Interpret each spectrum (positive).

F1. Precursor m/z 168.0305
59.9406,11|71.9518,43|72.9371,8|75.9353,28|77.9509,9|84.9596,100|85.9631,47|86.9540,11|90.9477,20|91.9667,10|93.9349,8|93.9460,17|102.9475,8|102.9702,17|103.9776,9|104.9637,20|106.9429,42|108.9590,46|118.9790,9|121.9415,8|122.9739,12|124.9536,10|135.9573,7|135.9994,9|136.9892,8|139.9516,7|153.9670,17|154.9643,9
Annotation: Reads as inorganic or metal-containing ion. Retention 558 s.

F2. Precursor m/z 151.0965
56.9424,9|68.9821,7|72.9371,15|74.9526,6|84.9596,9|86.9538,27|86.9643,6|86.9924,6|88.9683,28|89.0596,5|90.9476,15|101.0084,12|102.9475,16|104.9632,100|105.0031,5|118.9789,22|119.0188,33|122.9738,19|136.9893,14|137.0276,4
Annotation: Best ion formula, uncertain: C6H15O4+. Some main peaks are unassigned, so the spectrum may be mixed. Retention 559 s.

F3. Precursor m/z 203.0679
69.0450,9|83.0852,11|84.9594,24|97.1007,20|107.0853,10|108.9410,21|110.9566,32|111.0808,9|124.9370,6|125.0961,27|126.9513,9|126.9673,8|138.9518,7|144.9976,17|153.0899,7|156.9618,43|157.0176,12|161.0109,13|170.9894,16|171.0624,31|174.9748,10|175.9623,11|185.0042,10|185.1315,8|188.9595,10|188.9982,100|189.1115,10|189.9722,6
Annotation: No annotation. Retention 559 s.

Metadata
Organism: Mus musculus
Acquired on: Q Exactive HF
Sample: material: pancreatic islets
Project: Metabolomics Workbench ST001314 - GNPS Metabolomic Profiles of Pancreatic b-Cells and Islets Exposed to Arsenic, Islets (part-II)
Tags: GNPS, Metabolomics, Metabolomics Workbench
